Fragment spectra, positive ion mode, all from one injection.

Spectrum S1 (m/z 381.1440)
s over 50% at m/z 349.1180 [C20H17N2O4+ loss of CH4O].
m 10 to 50% at m/z 350.1212.
w up to 10% at m/z 321.1232 332.1150 351.1254 355.2008 381.1425 [C21H21N2O5+ precursor].
Result: Ion C21H21N2O5+, likely [M+H]+ of C21H20N2O5; structure open. (p = 0.86). RT 16.6 min.

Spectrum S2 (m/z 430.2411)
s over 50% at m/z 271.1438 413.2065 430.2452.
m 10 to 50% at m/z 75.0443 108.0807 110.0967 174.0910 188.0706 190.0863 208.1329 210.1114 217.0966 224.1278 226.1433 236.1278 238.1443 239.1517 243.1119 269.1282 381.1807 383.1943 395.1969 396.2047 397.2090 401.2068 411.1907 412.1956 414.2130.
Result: Ion C24H33N2O5+, likely [M+H]+ of C24H32N2O5; structure open. The selected precursor is its M+1 isotope peak. (p = 0.76). RT 16.6 min.

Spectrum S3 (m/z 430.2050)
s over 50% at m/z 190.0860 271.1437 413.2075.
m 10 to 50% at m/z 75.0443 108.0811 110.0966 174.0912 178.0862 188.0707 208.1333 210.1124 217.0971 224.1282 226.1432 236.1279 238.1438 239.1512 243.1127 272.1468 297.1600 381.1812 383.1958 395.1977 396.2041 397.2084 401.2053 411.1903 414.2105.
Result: Ion C23H29N2O6+, likely [M+H]+ of C23H28N2O6; structure open. The selected precursor is its M+1 isotope peak. (p = 0.78). RT 16.6 min.

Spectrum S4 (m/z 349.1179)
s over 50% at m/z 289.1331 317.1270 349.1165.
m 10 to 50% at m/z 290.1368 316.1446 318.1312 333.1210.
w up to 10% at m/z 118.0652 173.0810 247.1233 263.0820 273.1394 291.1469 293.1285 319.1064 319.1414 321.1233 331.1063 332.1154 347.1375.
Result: Ion formula probably C20H17N2O4+. RT 16.6 min.

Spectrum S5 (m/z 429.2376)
s over 50% at m/z 429.2415 [C24H33N2O5+ precursor].
m 10 to 50% at m/z 190.0861 [C11H12NO2+] 271.1439 [C16H19N2O2+ loss of C8H14O3] 413.2081 [C23H29N2O5+ loss of CH4].
w up to 10% at m/z 108.0812 [C7H10N+] 110.0967 [C7H12N+] 123.0811 [C8H11O+] 174.0928 178.0872 [C10H12NO2+] 188.0717 [C11H10NO2+] 201.1027 [C12H13N2O+] 204.1030 [C12H14NO2+] 208.1339 [C12H18NO2+] 217.0976 [C12H13N2O2+] 224.1289 [C12H18NO3+] 226.1442 [C12H20NO3+] 236.1278 [C13H18NO3+ loss of C11H15NO2] 238.1432 [C13H20NO3+ loss of C11H13NO2] 239.1531 [C16H19N2+ loss of C8H14O5] 243.1139 [C14H15N2O2+ loss of C10H18O3] 272.1482 297.1600 [C18H21N2O2+ loss of C6H12O3] 383.1987 [C22H27N2O4+ loss of C2H6O] 395.1961 [C23H27N2O4+ loss of CH6O] 396.2048 [C23H28N2O4+•] 397.2137 [C23H29N2O4+ loss of CH4O] 401.2068 [C22H29N2O5+ loss of C2H4] 411.1943.
Result: Ion C24H33N2O5+, likely [M+H]+ of C24H32N2O5; structure open. Likely class: Corynanthean-type alkaloids. (p = 0.86). RT 16.7 min.

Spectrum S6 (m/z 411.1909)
s over 50% at m/z 337.1544 [C20H21N2O3+ loss of C3H6O2] 411.1917 [C23H27N2O5+ precursor].
m 10 to 50% at m/z 200.1067 [C13H14NO+] 227.1176 [C14H15N2O+ loss of C9H12O4] 338.1577.
w up to 10% at m/z 174.0913 [C11H12NO+] 188.0709 [C11H10NO2+] 190.0861 [C11H12NO2+] 253.1343 [C16H17N2O+ loss of C7H10O4] 293.1650 307.1073 [C18H15N2O3+ loss of C5H12O2] 308.1141 319.1438 [C20H19N2O2+ loss of C3H8O3] 322.1312 369.1810 [C21H25N2O4+ loss of C2H2O] 379.1654 395.1972.
Result: Ion formula probably C23H27N2O5+. (p = 0.66). RT 16.7 min.

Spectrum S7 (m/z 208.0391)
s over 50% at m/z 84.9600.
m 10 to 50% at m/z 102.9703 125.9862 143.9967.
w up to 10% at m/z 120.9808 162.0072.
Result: Reads as calcium adduct ion (CaC7H10N3O2+). (p = 0.80). RT 16.7 min.

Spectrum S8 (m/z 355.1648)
s over 50% at m/z 355.1647 [C20H23N2O4+ precursor].
w up to 10% at m/z 67.0545 [C5H7+] 73.0286 [C3H5O2+] 95.0496 [C6H7O+] 110.0962 [C7H12N+] 123.0803 [C8H11O+] 144.0807 [C10H10N+] 174.0911 [C11H12NO+ loss of C9H11NO3] 186.0914 [C12H12NO+ loss of C8H11NO3] 201.1023 [C12H13N2O+ loss of C8H10O3] 225.1024 [C14H13N2O+ loss of C6H10O3] 226.1092 [C14H14N2O+•] 227.0815 [C13H11N2O2+ loss of C7H12O2] 228.0891 [C13H12N2O2+•] 229.0970 [C13H13N2O2+ loss of C7H10O2] 230.1409 [C14H18N2O+•] 239.1177 [C15H15N2O+ loss of C5H8O3] 267.1122 [C16H15N2O2+ loss of C4H8O2] 281.1273 [C17H17N2O2+ loss of C3H6O2] 282.1364 [C17H18N2O2+•] 285.1243 [C16H17N2O3+ loss of C4H6O] 295.1145 295.1443 [C18H19N2O2+ loss of C2H4O2] 296.1237 296.1501 334.1490 339.1339 [C19H19N2O4+ loss of CH4] 340.1382.
Result: Ion formula probably C20H23N2O4+. (p = 0.54). RT 16.7 min.

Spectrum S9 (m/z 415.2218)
s over 50% at m/z 415.2227 [C23H31N2O5+ precursor].
m 10 to 50% at m/z 190.0862 [C11H12NO2+] 369.1797 [C21H25N2O4+ loss of C2H6O].
w up to 10% at m/z 56.0498 [C3H6N+] 70.0656 [C4H8N+] 108.0808 [C7H10N+] 110.0965 [C7H12N+] 162.0916 [C10H12NO+] 174.0914 [C11H12NO+] 176.0706 [C10H10NO2+] 191.0895 200.1071 [C13H14NO+] 226.1438 [C12H20NO3+ loss of C11H11NO2] 227.1176 [C14H15N2O+ loss of C9H16O4] 255.1494 [C16H19N2O+ loss of C7H12O4] 257.1279 [C15H17N2O2+ loss of C8H14O3] 271.1445 [C16H19N2O2+ loss of C7H12O3] 283.1450 [C17H19N2O2+ loss of C6H12O3] 297.1601 [C18H21N2O2+ loss of C5H10O3] 299.1750 [C18H23N2O2+ loss of C5H8O3] 337.1559 [C20H21N2O3+ loss of C3H10O2] 370.1834 383.1962 [C22H27N2O4+ loss of CH4O] 387.1913 [C21H27N2O5+ loss of C2H4] 395.1980 397.2124 [C23H29N2O4+ loss of H2O] 398.2155 413.2077.
Result: Likely 7-Hydroxymitragynine, CCC1CN2CCC3(O)C(=Nc4cccc(OC)c43)C2CC1C(=COC)C(=O)OC or a close isomer (C23H30N2O5, [M+H]+). (p = 0.89). RT 16.7 min.
Possible structures for C23H30N2O5 [M+H]+ (probability): 7-Hydroxymitragynine, CCC1CN2CCC3(O)C(=Nc4cccc(OC)c43)C2CC1C(=COC)C(=O)OC, p=16% | CCC1CN2CCC3C(=Nc4cccc(OC)c43)C2(O)CC1C(=COC)C(=O)OC, p=10% | C=CC1CN2CCC3(Nc4cccc(OC)c4C3O)C2CC1C(=COC)C(=O)OC (in silico), p=3% | something else, p=71%

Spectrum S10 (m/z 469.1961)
s over 50% at m/z 469.1963 [C25H29N2O7+ precursor].
m 10 to 50% at m/z 349.1544 [C21H21N2O3+ loss of C4H8O4] 377.1499 [C22H21N2O4+ loss of C3H8O3] 407.1967 [C24H27N2O4+ loss of CH2O3] 409.1745 [C23H25N2O5+ loss of C2H4O2] 410.1809.
w up to 10% at m/z 75.0445 [C3H7O2+] 212.0944 [C13H12N2O+•] 215.1277 [C11H19O4+] 218.0804 [C12H12NO3+] 236.1282 [C13H18NO3+] 244.0840 [C13H12N2O3+•] 265.0972 [C16H13N2O2+] 319.1450 [C20H19N2O2+ loss of C5H10O5] 321.1580 322.1636 334.1302 [C17H20NO6+ loss of C8H9NO] 350.1573 362.1268 363.1316 378.1535 381.1824 [C22H25N2O4+ loss of C3H4O3] 393.1786 395.1566 396.2039 408.2003 435.2572 451.1789.
Result: Ion formula probably C25H29N2O7+. (p = 0.80). RT 16.7 min.

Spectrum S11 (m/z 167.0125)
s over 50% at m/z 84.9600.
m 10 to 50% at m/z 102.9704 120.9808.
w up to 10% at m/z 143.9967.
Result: Likely inorganic or metal-containing ion. (p = 0.80). RT 16.8 min.

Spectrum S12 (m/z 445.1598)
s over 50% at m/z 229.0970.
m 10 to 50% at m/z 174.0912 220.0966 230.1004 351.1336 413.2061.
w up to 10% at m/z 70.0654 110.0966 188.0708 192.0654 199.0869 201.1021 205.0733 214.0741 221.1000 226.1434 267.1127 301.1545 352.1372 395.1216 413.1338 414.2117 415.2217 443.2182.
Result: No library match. Candidate ion formulas, none certain: C22H25N2O8+ 0.27. Low-mass fragments fit 110.0966 C7H12N+. RT 16.8 min.

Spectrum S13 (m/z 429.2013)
s over 50% at m/z 174.0913 [C11H12NO+] 399.2278.
m 10 to 50% at m/z 110.0965 [C7H12N+] 226.1436 [C12H20NO3+] 238.1436 [C13H20NO3+ loss of C10H9NO3] 255.1492 [C16H19N2O+ loss of C7H10O5] 281.1647 [C18H21N2O+ loss of C5H8O5] 283.1804 [C18H23N2O+ loss of C5H6O5] 429.1981 [C23H29N2O6+ precursor].
w up to 10% at m/z 75.0444 [C3H7O2+] 108.0809 [C7H10N+] 115.0390 [C5H7O3+] 122.0964 129.0544 [C6H9O3+] 159.0679 160.0756 [C10H10NO+] 168.1021 [C9H14NO2+] 190.0863 [C11H12NO2+] 194.1174 200.1082 [C13H14NO+] 204.1021 [C12H14NO2+] 236.1278 [C13H18NO3+ loss of C10H11NO3] 254.1540 279.1495 335.1740 367.2028 [C22H27N2O3+ loss of CH2O3] 397.2136 413.2077.
Result: Ion formula probably C23H29N2O6+. (p = 0.66). RT 16.8 min.

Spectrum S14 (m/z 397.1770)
s over 50% at m/z 174.0913 [C11H12NO+].
m 10 to 50% at m/z 109.0648 [C7H9O+] 175.0947 200.1070 [C13H14NO+ loss of C9H11NO4] 210.1118 [C11H16NO3+ loss of C11H9NO2] 224.1280 [C12H18NO3+ loss of C10H7NO2] 236.1280 [C13H18NO3+ loss of C9H7NO2].
w up to 10% at m/z 68.0499 [C4H6N+] 75.0443 [C3H7O2+] 108.0809 [C7H10N+] 118.0654 [C8H8N+] 121.0649 [C8H9O+] 126.0913 [C7H12NO+] 137.0599 [C8H9O2+] 149.0596 [C9H9O2+] 159.0675 160.0756 [C10H10NO+] 169.0857 [C9H13O3+] 178.0861 [C10H12NO2+] 180.1019 [C10H14NO2+] 186.0913 [C12H12NO+] 188.1073 192.1020 [C11H14NO2+] 204.1017 [C12H14NO2+ loss of C10H11NO3] 212.1068 [C14H14NO+ loss of C8H11NO4] 229.1334 [C14H17N2O+ loss of C8H8O4] 328.1535 [C19H22NO4+ loss of C3H3NO] 365.1852.
Result: Ion formula probably C22H25N2O5+. (p = 0.56). RT 16.8 min.

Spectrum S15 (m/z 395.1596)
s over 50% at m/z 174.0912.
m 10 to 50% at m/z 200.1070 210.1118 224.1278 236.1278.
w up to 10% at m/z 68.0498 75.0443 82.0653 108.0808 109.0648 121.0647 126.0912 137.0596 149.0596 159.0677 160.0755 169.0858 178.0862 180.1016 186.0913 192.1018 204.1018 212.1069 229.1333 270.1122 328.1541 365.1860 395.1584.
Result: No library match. Candidate ion formulas, none certain: C22H23N2O5+ 0.44. Low-mass fragments fit 108.0808 C7H10N+, 75.0443 C3H7O2+. RT 16.8 min.

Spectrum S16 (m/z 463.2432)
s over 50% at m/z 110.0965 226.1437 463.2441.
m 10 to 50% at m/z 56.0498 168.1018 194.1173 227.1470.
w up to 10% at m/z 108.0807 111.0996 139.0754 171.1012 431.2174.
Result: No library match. No confident formula. Low-mass fragments fit 110.0965 C7H12N+, 108.0807 C7H10N+, 56.0498 C3H6N+. RT 16.8 min.

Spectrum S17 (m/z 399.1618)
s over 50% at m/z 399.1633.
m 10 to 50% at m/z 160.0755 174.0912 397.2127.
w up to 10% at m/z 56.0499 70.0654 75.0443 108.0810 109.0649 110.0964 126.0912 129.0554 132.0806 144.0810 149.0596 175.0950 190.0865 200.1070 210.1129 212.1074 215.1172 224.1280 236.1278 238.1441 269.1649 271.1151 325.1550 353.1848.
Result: Ion formula C17H28NaO9+; adduct and structure open. Another ion of the same compound would help confirm this. RT 16.9 min.

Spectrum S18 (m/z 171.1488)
s over 50% at m/z 89.0712 [C3H9N2O+ loss of C6H10] 171.1491 [C9H19N2O+ precursor].
m 10 to 50% at m/z 72.0447 [C3H6NO+ loss of C6H13N] 83.0858 [C6H11+ loss of C3H8N2O].
w up to 10% at m/z 55.0547 [C4H7+ loss of C5H12N2O] 88.9528 148.9769.
Result: Ion C9H19N2O+, likely [M+H]+ of C9H18N2O; structure open. (p = 0.89). RT 16.9 min.
Possible structures for C9H18N2O [M+H]+ (probability): 3-Cyclohexyl-1,1-dimethylurea, CN(C)C(=O)NC1CCCCC1, p=14% | something else, p=86%

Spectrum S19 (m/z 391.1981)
s over 50% at m/z 149.0232 [C8H5O3+] 391.2003 [C22H28N2NaO3+ precursor].
m 10 to 50% at m/z 167.0338 [C9H6NNaO+•] 377.1710.
w up to 10% at m/z 57.0704 [C4H9+] 71.0860 [C5H11+] 90.9767 108.8626 150.0271 186.8554 273.1019 277.1345 [C18H17N2O+ loss of C4H11NaO2] 307.1060 359.1380 360.1339 365.1507 378.1737.
Result: [M+Na]+ of C22H28N2O3, probably Hirsutine, CCC1CN2CCc3c([nH]c4ccccc34)C2CC1C(=COC)C(=O)OC. Another ion of the same compound would help confirm this. (p = 0.89). RT 16.9 min.

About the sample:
Source: Mitragyna speciosa
Acquired on: Q Exactive Plus
Material: leaf
Method: positive mode, Q Exactive Plus
Strain: red vein
Project: Mitragyna speciosa alkaloid fraction from MeOH crude extract
Tags: Natural Product
